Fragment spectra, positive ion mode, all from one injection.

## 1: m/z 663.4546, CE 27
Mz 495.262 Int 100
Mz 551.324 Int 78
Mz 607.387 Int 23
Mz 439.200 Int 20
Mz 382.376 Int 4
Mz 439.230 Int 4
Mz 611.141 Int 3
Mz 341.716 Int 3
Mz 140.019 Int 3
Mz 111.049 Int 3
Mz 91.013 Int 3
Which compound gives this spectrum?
[M+H]+ of C42H63O4P; probably Tris(2,4-di-tert-butylphenyl)phosphate, CC(C)(C)c1ccc(OP(=O)(Oc2ccc(C(C)(C)C)cc2C(C)(C)C)Oc2ccc(C(C)(C)C)cc2C(C)(C)C)c(C(C)(C)C)c1 or a near isomer. Likely class: Organic phosphoric acids and derivatives. Estimated probability 0.75. It comes off at 7.8 min.
Ranked candidates for C42H63O4P [M+H]+: Tris(2,4-di-tert-butylphenyl)phosphate, CC(C)(C)c1ccc(OP(=O)(Oc2ccc(C(C)(C)C)cc2C(C)(C)C)Oc2ccc(C(C)(C)C)cc2C(C)(C)C)c(C(C)(C)C)c1, p=0.40 | tris(3,5-ditert-butylphenyl) phosphate, CC(C)(C)c1cc(OP(=O)(Oc2cc(C(C)(C)C)cc(C(C)(C)C)c2)Oc2cc(C(C)(C)C)cc(C(C)(C)C)c2)cc(C(C)(C)C)c1, p=0.04 | other, p=0.56
Assigned peaks: 439.200: C26H32O4P+ | 495.262: C30H40O4P+ | 551.324: C34H48O4P+ | 607.387: C38H56O4P+

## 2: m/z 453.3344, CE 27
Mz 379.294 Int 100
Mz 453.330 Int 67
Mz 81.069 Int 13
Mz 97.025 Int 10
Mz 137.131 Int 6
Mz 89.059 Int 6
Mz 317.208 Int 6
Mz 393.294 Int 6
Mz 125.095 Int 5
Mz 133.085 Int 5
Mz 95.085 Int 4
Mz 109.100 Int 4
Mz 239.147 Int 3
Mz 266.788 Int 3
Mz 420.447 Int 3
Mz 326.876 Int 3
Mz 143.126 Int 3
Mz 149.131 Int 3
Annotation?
C28H46NaO3+; most likely C28H46O3 as [M+Na]+. No structure assigned. This ion alone may not settle the call. Estimated probability 0.82. It comes off at 7.9 min.
Assigned peaks: 81.069: C6H9+ | 97.025: C3H6NaO2+ | 125.095: C8H13O+ | 137.131: C10H17+ | 379.294: C25H40NaO+ | 453.330: C28H46NaO3+ precursor

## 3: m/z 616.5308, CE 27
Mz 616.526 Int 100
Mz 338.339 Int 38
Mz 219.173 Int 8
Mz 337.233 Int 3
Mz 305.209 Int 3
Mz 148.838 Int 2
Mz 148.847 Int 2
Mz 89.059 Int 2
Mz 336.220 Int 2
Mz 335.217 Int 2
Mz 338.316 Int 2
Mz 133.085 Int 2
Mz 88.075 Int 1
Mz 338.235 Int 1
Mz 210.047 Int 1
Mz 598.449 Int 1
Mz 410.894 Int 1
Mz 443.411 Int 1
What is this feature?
Tentative composition C39H70NO4+. Estimated probability 0.65. It comes off at 7.9 min.
Ranked candidates for C39H69NO4 [M+H]+: CCCCCCCCCCCCCCCCCCCC(=O)NCCOC(=O)CCc1cc(C(C)(C)C)c(O)c(C(C)(C)C)c1 (in silico), p=0.10 | other, p=0.90
Assigned peaks: 219.173: C15H23O+ | 305.209: C19H29O3+ | 338.339: C22H44NO+ | 616.526: C39H70NO4+ precursor

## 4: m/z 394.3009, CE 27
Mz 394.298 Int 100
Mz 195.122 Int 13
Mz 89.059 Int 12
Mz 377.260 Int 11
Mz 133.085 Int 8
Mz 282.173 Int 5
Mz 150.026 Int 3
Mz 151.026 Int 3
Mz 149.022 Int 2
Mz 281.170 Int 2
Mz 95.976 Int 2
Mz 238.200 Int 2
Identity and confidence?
Ion formula C22H42NaO4+; adduct and structure open. The selected precursor is its M+1 isotope peak. It comes off at 7.9 min.

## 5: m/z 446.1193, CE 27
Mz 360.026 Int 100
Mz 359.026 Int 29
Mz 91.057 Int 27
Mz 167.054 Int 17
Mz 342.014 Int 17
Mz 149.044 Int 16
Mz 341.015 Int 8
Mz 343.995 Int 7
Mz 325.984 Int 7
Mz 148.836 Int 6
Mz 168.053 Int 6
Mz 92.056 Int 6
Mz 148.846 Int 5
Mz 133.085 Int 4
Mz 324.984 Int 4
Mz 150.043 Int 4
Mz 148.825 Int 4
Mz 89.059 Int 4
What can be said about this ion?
Likely siloxane background ion. A better scan would help confirm this. Estimated probability 0.93. It comes off at 8.0 min.

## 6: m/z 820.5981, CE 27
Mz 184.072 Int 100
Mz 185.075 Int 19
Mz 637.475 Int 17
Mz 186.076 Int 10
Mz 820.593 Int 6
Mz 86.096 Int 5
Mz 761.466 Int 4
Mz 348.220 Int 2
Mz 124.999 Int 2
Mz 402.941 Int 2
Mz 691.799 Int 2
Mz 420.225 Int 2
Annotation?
Likely the lipid PC 36:2;O2 (C44H84NO10P, [M+H]+). The selected precursor is its M+2 isotope peak. Estimated probability 0.70. It comes off at 8.1 min.

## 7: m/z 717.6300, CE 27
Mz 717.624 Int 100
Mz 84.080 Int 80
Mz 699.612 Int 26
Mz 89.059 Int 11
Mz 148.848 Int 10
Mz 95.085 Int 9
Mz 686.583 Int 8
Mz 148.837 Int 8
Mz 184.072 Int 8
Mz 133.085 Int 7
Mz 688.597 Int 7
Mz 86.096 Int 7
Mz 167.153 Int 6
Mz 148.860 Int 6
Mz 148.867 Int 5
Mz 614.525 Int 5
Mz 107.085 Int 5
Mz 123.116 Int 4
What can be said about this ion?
Mass differences fit CH5N to 686.583. Candidate ion formulas, none certain: C48H81N2O2+ (62% of fragment height). Top candidate: [M+H]+ of C48H80N2O2. If C48H81N2O2+: fragment formulas: 699.612 C48H79N2O+, 688.597 C47H78NO2+, 686.583 C47H76NO2+, 614.525 C43H68NO+, 167.153 C10H19N2+, 123.116 C9H15+, 107.085 C8H11+, 95.085 C7H11+, 86.096 C5H12N+, 84.080 C5H10N+. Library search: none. It comes off at 8.1 min.

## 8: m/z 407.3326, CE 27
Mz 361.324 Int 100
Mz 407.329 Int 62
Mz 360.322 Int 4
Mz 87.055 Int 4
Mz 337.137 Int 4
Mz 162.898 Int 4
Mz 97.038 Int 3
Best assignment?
Tentative composition C23H45NNaO3+. The selected precursor is its M+1 isotope peak. It comes off at 8.2 min.

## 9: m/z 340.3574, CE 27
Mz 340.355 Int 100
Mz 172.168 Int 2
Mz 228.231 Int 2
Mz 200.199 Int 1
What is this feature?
Tentatively N-octyltetradecanamide, CCCCCCCCCCCCCC(=O)NCCCCCCCC or a related isomer (C22H45NO, [M+H]+). Estimated probability 0.51. It comes off at 8.3 min.
Ranked candidates for C22H45NO [M+H]+: N-octyltetradecanamide, CCCCCCCCCCCCCC(=O)NCCCCCCCC, p=0.41 | N-decyldodecanamide, CCCCCCCCCCCC(=O)NCCCCCCCCCC, p=0.04 | other, p=0.55
Assigned peaks: 172.168: C10H22NO+ | 200.199: C12H26NO+ | 228.231: C14H30NO+ | 340.355: C22H46NO+ precursor

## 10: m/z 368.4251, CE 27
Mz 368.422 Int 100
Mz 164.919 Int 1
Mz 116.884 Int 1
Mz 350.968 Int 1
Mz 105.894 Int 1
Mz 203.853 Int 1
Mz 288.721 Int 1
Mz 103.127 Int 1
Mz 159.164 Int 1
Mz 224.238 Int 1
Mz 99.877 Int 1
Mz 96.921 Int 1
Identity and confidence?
Tentative composition C25H54N+. A better scan would help confirm this. It comes off at 8.3 min.

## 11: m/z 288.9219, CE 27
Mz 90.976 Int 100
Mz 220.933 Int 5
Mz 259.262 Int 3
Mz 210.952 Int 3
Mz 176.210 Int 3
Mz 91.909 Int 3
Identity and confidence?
Likely inorganic or metal-containing ion. Estimated probability 0.65. It comes off at 8.3 min.

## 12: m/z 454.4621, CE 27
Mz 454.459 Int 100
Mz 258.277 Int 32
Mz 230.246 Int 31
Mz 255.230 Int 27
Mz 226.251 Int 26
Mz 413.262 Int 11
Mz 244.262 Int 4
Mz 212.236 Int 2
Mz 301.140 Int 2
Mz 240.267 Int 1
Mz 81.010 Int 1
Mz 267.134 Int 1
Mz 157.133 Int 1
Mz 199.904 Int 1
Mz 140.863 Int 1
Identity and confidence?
Tentative composition C29H60NO2+. Estimated probability 0.76. The spectrum may be mixed. It comes off at 8.3 min.
Assigned peaks: 212.236: C14H30N+ | 226.251: C15H32N+ | 230.246: C14H32NO+ | 240.267: C16H34N+ | 244.262: C15H34NO+ | 255.230: C16H31O2+ | 258.277: C16H36NO+ | 454.459: C29H60NO2+ precursor

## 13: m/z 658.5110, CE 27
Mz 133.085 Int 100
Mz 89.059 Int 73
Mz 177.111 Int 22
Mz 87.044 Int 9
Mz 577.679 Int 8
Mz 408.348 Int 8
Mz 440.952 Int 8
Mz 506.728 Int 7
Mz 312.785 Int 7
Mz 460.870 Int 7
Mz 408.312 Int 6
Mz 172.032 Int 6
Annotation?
C33H72NO11+; most likely C33H68O11 as [M+NH4]+. No structure assigned. Likely class: Organooxygen compounds. Estimated probability 0.76. It comes off at 8.3 min.
Ranked candidates for C33H68O11 [M+NH4]+: C13-Alcohol-10-ethoxylate, CCCCCCCCCCCCCOCCOCCOCCOCCOCCOCCOCCOCCOCCOCCO, p=0.23 | CCCCCCCCCCCC(C)OCCOCCOCCOCCOCCOCCOCCOCCOCCOCCO, p=0.20 | CC(C)CCCCCCCCCCOCCOCCOCCOCCOCCOCCOCCOCCOCCOCCO, p=0.05 | other, p=0.52
Assigned peaks: 87.044: C4H7O2+ | 89.059: C4H9O2+ | 133.085: C6H13O3+ | 177.111: C8H17O4+

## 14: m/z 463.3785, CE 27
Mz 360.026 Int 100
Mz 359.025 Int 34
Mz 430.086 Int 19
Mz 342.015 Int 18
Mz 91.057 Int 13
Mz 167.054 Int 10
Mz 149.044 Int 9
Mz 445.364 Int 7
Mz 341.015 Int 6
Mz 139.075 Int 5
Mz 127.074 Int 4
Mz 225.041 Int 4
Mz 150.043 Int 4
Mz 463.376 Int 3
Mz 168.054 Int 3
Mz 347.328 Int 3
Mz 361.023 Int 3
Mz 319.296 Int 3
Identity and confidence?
Tentative composition C29H51O4+. This spectrum alone may not be enough to confirm it. Much of the strong signal is not assigned to this ion. The spectrum may be mixed. It comes off at 8.3 min.

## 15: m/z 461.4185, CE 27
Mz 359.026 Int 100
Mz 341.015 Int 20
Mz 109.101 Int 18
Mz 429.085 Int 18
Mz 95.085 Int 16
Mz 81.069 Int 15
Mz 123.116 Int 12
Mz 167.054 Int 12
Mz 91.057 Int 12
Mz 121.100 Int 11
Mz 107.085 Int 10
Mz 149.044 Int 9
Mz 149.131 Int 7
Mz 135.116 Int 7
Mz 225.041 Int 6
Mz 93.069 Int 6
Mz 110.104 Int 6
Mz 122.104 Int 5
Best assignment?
Ion formula C30H54NO2+; adduct and structure open. The selected precursor is its M+1 isotope peak. It comes off at 8.4 min.

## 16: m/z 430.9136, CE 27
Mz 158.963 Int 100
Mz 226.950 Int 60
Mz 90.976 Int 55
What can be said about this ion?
Likely inorganic or metal-containing ion. Estimated probability 0.80. It comes off at 8.4 min.

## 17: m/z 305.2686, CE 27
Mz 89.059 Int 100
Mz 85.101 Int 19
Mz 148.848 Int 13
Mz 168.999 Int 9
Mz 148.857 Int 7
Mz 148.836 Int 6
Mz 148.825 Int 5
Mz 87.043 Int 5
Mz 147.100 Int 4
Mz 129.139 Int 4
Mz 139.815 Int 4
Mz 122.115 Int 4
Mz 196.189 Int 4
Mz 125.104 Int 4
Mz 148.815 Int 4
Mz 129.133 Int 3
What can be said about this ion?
C17H37O4+; most likely C17H36O4 as [M+H]+. No structure assigned. Likely class: Organooxygen compounds. A better scan would help confirm this. Estimated probability 0.93. It comes off at 8.4 min.
Ranked candidates for C17H36O4 [M+H]+: CCCCCCCCCCOCCOCCOCC(C)O (in silico), p=0.15 | other, p=0.85
Assigned peaks: 85.101: C6H13+ | 87.043: C4H7O2+ | 147.100: C7H15O3+

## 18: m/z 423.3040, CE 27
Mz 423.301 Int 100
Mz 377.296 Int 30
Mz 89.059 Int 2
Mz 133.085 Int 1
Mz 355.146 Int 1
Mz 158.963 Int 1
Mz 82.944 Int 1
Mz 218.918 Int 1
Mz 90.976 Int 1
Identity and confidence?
Mass differences fit CH2O2 to 377.296. Fragments with one fitting formula: 89.059 C4H9O2+. Candidate ion formulas, none certain: C24H43N2O2S+ (52% of fragment height). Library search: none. It comes off at 8.4 min.

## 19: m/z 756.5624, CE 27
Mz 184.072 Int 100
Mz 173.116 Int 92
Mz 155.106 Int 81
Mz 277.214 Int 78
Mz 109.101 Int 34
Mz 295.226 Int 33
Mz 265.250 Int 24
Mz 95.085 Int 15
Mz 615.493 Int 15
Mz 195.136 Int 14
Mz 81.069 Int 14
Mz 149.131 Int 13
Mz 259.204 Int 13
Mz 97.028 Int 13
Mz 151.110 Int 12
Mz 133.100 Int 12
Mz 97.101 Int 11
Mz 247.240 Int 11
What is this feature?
Fragments with one fitting formula: 173.116 C9H17O3+, 155.106 C9H15O2+, 149.131 C11H17+, 133.100 C10H13+, 109.101 C8H13+, 97.101 C7H13+, 97.028 C5H5O2+, 95.085 C7H11+, 81.069 C6H9+. No confident formula. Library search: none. It comes off at 8.5 min.

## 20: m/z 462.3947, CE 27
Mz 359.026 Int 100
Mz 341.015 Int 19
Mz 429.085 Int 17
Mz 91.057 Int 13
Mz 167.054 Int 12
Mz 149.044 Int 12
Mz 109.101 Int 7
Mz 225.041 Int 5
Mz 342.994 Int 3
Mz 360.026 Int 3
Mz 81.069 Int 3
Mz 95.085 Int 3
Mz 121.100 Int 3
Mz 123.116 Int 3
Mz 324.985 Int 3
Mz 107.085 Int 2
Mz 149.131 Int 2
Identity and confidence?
Likely siloxane background ion. Estimated probability 0.95. The spectrum may be mixed. It comes off at 8.5 min.

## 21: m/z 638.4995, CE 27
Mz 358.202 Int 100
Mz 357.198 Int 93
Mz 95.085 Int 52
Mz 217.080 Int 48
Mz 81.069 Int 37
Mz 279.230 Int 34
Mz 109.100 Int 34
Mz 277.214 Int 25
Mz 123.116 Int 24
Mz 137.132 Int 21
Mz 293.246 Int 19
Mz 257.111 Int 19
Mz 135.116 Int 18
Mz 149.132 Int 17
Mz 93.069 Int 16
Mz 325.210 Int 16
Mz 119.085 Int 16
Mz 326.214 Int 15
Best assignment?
Fragments with one fitting formula: 149.132 C11H17+, 137.132 C10H17+, 135.116 C10H15+, 123.116 C9H15+, 119.085 C9H11+, 109.100 C8H13+, 95.085 C7H11+, 93.069 C7H9+, 81.069 C6H9+. No confident formula. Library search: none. It comes off at 8.5 min.

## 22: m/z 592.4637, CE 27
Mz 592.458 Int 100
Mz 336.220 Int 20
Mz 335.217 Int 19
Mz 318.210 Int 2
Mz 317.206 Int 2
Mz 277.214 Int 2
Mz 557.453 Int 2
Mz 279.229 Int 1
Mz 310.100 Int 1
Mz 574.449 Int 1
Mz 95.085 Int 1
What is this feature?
Ion formula C34H64NaO6+; adduct and structure open. The selected precursor is its M+1 isotope peak. It comes off at 8.5 min.

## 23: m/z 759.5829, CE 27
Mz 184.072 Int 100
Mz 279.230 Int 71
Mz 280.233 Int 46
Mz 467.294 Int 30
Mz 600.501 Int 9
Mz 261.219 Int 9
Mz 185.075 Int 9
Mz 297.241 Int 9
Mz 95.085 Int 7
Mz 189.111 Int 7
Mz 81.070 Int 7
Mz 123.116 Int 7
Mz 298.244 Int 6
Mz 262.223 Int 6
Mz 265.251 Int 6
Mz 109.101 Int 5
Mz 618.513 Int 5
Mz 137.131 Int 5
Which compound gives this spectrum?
Fragments with one fitting formula: 137.131 C10H17+, 123.116 C9H15+, 109.101 C8H13+, 95.085 C7H11+, 81.070 C6H9+. No confident formula. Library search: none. It comes off at 8.5 min.

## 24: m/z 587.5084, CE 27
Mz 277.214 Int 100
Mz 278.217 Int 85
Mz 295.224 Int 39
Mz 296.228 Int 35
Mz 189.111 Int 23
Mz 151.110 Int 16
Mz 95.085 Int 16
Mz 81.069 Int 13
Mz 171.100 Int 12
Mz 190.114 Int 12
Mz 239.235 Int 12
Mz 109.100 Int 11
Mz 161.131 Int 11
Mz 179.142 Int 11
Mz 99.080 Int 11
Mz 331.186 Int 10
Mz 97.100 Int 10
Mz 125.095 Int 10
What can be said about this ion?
C34H68NO6+; most likely C34H64O6 as [M+NH4]+. No structure assigned. Likely class: Fatty Acyls. The selected precursor is its M+1 isotope peak. Estimated probability 0.85. It comes off at 8.5 min.

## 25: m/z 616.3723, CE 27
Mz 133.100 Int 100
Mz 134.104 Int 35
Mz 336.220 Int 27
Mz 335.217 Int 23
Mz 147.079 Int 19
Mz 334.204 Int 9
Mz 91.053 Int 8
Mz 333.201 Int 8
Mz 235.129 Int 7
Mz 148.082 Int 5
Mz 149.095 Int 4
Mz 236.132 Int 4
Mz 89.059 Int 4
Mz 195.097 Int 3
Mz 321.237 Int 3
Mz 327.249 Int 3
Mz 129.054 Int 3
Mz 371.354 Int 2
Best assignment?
Fragments with one fitting formula: 133.100 C10H13+, 91.053 C7H7+. No confident formula. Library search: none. It comes off at 8.6 min.

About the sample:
Species: Helicoverpa armigera
Mass spectrometer: Thermo Fusion Tribrid Orbitrap
Study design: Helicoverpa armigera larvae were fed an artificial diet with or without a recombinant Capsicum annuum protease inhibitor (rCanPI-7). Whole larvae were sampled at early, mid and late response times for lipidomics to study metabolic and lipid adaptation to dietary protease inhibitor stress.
Medium: artificial diet
Time: late response (48 h)
Method: positive mode
Treatment: artificial diet (control)
Material: whole larvae
Project: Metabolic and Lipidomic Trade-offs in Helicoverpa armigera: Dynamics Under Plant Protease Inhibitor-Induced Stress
